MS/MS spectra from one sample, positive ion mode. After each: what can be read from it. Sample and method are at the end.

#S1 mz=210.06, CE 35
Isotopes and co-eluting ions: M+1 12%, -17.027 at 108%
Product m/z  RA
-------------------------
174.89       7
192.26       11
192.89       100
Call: Ion formula probably C6H12NO7+. The call may need more than this one scan. It comes off at 18.3 min.

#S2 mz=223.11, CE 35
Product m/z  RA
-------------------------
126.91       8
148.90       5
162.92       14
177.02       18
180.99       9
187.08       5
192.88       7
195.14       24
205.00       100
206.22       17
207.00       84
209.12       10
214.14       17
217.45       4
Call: Ion formula probably C11H15N2O3+. The call may need more than this one scan. It comes off at 24.7 min.

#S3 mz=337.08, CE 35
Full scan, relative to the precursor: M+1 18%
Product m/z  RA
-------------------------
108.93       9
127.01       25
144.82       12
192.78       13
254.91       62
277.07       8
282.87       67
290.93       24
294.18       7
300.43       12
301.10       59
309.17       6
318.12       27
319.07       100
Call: Ion formula probably C11H18N2O8P+. The call may need more than this one scan. It comes off at 22.1 min.

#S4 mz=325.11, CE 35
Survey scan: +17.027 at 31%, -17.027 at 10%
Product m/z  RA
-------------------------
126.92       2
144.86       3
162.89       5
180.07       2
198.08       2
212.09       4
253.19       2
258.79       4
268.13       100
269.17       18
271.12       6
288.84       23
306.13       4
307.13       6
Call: Ion formula probably C12H21O10+. The call may need more than this one scan. It comes off at 15.4 min.

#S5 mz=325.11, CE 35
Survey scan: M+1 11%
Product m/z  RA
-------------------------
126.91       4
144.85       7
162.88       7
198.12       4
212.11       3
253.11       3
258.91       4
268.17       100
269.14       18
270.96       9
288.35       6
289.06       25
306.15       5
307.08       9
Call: Ion formula probably C12H21O10+. The call may need more than this one scan. It comes off at 14.6 min.

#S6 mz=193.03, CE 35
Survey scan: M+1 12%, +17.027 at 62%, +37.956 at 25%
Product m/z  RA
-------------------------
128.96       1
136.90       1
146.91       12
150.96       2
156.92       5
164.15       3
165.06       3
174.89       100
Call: Ion formula probably C6H9O7+. The call may need more than this one scan. It comes off at 21.1 min.

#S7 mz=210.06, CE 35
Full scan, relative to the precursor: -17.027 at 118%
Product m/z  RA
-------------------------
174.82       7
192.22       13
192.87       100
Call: Ion formula probably C6H12NO7+. The call may need more than this one scan. It comes off at 18.8 min.

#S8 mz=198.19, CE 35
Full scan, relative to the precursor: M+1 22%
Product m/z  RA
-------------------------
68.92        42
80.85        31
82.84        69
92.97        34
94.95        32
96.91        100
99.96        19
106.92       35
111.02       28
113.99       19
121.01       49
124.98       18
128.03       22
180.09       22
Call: Ion formula probably C12H24NO+. The call may need more than this one scan. It comes off at 9.2 min.

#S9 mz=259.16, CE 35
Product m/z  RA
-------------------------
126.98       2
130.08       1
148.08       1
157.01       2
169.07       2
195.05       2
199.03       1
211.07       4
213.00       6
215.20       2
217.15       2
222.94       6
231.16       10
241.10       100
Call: Ion formula probably C12H23N2O4+. The call may need more than this one scan. It comes off at 13.8 min.

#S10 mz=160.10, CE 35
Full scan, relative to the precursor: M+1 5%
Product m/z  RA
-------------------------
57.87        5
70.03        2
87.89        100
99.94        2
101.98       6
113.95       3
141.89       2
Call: Ion formula probably C7H14NO3+. The call may need more than this one scan. It comes off at 12.9 min.

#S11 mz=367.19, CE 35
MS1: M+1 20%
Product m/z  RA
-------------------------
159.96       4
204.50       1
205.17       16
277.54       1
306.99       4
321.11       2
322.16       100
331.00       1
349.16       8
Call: Ion formula probably C18H27N2O6+. The call may need more than this one scan. It comes off at 14.8 min.
Candidates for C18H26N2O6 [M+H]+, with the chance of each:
CN(C)CCc1c[nH]c2ccc(OC3OC(CO)C(O)C(O)C3O)cc12 (0.31)
CN(C)CCc1c[nH]c2cc(OC3OC(CO)C(O)C(O)C3O)ccc12 (0.11)
CN(C)CCc1c[nH]c2cccc(OC3(CO)OC(CO)C(O)C3O)c12 (0.03)
something else (0.55)

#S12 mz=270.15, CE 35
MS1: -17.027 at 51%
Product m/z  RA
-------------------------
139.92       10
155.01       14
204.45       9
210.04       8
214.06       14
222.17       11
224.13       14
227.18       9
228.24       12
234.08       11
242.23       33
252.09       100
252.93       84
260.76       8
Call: Ion formula probably C10H24NO7+. The call may need more than this one scan. It comes off at 24.3 min.

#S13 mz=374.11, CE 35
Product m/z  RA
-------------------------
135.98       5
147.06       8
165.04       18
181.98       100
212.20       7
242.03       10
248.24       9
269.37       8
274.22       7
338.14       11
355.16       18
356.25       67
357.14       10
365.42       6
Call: Ion formula probably C15H20NO10+. The call may need more than this one scan. It comes off at 21.8 min.

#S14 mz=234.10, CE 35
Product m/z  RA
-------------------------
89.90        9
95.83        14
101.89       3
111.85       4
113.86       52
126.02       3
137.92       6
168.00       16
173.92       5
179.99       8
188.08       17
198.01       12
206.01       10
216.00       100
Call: Ion formula probably C9H16NO6+. The call may need more than this one scan. It comes off at 12.4 min.

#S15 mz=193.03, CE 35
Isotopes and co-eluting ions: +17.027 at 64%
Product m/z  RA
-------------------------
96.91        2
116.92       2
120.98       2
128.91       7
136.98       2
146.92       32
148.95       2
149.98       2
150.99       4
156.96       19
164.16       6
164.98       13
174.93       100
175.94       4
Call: Ion formula probably C6H9O7+. The call may need more than this one scan. It comes off at 23.2 min.

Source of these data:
Organisms in the study include: Daucus carota, Capsicum annuum, Malus pumila, Brassica oleracea var. italica
MS platform: LTQ-FT (Thermo Fisher Scientific)
Run details: isolate: KDRI2022_SE62_KP010; tissue: peeled fruit; organism: Citrus unshiu
Study: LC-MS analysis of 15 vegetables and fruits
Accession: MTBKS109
